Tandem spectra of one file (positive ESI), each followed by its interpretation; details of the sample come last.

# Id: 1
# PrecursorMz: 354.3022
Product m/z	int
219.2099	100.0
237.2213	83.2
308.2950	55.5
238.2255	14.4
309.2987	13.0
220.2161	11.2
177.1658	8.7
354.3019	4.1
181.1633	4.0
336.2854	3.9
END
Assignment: Ion formula probably C21H40NO3+. Eluted at 7.7 min.

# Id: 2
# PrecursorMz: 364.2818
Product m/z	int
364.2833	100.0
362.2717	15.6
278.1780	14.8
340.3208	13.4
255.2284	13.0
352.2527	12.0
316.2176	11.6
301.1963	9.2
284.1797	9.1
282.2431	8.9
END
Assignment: Composition C20H39NNaO3+; not identified further. This ion alone may not settle the call. Eluted at 7.8 min.

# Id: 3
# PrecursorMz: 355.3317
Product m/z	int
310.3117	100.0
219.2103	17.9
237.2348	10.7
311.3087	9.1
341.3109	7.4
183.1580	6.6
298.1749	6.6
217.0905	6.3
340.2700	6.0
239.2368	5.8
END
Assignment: Ion formula probably C21H43N2O2+. Eluted at 7.9 min.

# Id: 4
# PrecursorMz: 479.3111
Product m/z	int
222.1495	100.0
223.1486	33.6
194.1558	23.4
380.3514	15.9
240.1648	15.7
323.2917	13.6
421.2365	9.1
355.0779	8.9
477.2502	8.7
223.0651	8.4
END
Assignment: Ion formula probably C26H43N2O6+. Eluted at 8.0 min.

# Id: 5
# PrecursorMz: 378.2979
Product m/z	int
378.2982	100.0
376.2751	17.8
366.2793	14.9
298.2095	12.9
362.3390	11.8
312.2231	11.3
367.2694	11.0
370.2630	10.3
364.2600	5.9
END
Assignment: Ion formula probably C21H41NNaO3+. This ion alone may not settle the call. Eluted at 8.2 min.

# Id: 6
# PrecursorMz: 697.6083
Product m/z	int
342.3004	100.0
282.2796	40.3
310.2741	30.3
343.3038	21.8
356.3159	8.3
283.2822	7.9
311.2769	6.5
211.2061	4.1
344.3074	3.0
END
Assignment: Tentative formulas, best first: C41H81N2O6+ 0.50. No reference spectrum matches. Eluted at 8.2 min.

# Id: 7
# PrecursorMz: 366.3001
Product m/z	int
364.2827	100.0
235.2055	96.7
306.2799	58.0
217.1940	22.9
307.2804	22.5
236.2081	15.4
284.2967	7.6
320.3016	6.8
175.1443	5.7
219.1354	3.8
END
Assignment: Losses from the precursor: C2H4O2 to 306.2799. Composition C22H40NO3+; not identified further. May be an in-source fragment. Eluted at 8.2 min.

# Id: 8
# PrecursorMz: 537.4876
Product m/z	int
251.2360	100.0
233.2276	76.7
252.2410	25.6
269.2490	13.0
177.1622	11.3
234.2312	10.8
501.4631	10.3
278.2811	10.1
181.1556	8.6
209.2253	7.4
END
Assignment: Composition C34H65O4+; not identified further. Eluted at 8.4 min.

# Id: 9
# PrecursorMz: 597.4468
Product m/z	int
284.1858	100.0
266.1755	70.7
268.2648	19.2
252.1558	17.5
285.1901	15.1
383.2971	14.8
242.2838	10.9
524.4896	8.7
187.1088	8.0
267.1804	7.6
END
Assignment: Ion formula probably C33H61N2O7+. Eluted at 8.5 min.

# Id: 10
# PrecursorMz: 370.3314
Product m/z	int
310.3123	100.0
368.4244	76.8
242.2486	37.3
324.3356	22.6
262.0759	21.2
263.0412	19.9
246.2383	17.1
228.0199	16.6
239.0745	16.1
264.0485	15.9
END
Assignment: Ion formula probably C22H44NO3+. Much of the strong signal is not assigned to this ion. Eluted at 8.8 min.

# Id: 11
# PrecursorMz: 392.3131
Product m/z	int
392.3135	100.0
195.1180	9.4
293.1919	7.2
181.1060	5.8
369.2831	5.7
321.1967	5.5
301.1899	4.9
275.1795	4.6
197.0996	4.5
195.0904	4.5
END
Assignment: Ion formula probably C22H43NNaO3+. This ion alone may not settle the call. Eluted at 8.8 min.

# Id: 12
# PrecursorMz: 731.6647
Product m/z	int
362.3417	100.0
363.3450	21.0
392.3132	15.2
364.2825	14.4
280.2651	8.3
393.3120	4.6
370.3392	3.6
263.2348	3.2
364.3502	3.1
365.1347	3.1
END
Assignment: Ion formula probably C46H87N2O4+. Eluted at 8.8 min.

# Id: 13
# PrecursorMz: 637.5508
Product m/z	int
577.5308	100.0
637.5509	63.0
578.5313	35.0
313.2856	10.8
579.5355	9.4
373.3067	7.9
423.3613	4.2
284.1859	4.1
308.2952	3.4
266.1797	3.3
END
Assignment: Losses from the precursor: C2H4O2 to 577.5308. Ion formula probably C38H73N2O5+. Eluted at 8.9 min.

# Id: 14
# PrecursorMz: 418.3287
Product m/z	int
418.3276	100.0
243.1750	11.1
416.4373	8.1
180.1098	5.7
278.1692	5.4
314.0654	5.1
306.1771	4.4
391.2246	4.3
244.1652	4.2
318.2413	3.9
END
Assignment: Ion formula probably C24H45NNaO3+. This ion alone may not settle the call. Eluted at 8.9 min.

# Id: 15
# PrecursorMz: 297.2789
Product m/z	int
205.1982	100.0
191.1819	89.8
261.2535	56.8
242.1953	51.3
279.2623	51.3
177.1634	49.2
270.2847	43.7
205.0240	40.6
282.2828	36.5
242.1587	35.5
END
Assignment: Ion formula probably C19H37O2+. Much of the strong signal is not assigned to this ion. Eluted at 8.9 min.

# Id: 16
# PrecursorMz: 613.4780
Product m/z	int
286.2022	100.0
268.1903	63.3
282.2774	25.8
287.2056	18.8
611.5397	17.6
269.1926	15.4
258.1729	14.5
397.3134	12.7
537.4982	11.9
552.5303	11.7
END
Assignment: Ion formula probably C34H65N2O7+. Eluted at 9.0 min.

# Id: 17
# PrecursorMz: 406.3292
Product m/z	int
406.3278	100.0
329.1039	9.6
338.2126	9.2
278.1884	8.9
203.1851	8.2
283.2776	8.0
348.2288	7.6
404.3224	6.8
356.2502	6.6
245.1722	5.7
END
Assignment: Composition C23H45NNaO3+; not identified further. This ion alone may not settle the call. Eluted at 9.0 min.

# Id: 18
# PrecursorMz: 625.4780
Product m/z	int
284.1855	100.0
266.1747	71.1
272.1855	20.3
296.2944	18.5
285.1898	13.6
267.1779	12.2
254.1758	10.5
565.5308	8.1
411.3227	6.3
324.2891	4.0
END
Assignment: Ion formula probably C35H65N2O7+. Eluted at 9.1 min.

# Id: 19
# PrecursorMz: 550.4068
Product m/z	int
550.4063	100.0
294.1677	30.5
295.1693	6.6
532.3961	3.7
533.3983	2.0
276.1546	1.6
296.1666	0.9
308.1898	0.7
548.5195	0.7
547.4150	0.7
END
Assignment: Losses from the precursor: H2O to 532.3961. Tentative formulas, best first: C27H56N3O8+ 0.13. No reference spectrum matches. Eluted at 9.6 min.

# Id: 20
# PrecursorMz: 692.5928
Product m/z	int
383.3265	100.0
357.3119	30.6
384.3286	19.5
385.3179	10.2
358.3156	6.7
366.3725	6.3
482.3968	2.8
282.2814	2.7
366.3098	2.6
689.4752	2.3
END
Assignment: Ion formula probably C41H78N3O5+. This ion alone may not settle the call. Eluted at 9.7 min.

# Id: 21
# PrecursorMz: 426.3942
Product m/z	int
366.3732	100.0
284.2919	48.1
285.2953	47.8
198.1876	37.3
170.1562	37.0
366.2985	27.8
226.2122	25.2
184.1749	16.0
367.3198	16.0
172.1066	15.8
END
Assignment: Losses from the precursor: C3H9N to 367.3198, C2H4O2 to 366.3732. Ion formula probably C26H52NO3+. Much of the strong signal is not assigned to this ion. Eluted at 9.7 min.

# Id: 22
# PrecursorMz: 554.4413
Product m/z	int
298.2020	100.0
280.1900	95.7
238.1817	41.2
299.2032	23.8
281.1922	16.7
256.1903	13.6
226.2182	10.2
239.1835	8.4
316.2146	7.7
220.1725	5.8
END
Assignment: Ion formula probably C32H60NO6+. Eluted at 9.9 min.

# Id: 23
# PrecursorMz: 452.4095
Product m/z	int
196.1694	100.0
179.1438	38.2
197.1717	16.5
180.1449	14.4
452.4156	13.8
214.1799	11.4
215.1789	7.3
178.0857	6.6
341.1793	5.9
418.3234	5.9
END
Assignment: Likely the lipid Cer 28:2;O2 (C28H53NO3, [M+H]+). Eluted at 9.9 min.

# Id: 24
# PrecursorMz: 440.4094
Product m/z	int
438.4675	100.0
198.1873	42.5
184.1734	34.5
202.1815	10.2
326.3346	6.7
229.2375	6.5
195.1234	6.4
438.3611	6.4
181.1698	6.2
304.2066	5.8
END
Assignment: Ion formula probably C27H54NO3+. Much of the strong signal is not assigned to this ion. Eluted at 10.0 min.

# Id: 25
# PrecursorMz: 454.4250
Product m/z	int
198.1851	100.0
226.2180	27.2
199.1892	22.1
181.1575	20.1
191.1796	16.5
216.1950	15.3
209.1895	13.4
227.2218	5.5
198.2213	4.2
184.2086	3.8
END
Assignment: Composition C28H56NO3+; not identified further. A better scan would help confirm this. Eluted at 10.2 min.

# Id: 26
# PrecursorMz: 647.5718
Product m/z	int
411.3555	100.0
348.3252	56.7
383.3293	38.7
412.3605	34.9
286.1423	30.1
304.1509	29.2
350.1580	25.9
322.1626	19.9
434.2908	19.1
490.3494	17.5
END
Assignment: Ion formula probably C40H75N2O4+. Eluted at 10.2 min.

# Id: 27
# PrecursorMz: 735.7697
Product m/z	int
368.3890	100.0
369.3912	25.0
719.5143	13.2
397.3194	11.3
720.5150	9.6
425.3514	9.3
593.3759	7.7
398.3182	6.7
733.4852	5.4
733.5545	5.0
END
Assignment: Possibly a dimer of the ion at 368.3890. Tentative formulas, best first: C48H99N2O2+ 0.11. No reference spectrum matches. Eluted at 10.2 min.

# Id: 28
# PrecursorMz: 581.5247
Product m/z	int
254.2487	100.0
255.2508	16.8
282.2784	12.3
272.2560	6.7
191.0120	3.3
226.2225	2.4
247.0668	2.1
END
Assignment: Tentative formulas, best first: C35H69N2O4+ 0.49. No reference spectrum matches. Eluted at 10.4 min.

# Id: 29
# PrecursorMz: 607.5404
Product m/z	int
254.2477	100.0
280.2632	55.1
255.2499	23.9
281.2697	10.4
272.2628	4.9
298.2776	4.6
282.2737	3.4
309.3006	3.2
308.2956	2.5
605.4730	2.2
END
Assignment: Ion formula probably C37H71N2O4+. This ion alone may not settle the call. Eluted at 10.5 min.

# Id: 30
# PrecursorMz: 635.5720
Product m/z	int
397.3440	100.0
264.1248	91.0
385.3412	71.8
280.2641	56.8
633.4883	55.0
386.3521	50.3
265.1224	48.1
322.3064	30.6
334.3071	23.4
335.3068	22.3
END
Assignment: Ion formula probably C39H75N2O4+. A better scan would help confirm this. Eluted at 10.5 min.

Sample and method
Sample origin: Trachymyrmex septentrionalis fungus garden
Instrument: maXis
Run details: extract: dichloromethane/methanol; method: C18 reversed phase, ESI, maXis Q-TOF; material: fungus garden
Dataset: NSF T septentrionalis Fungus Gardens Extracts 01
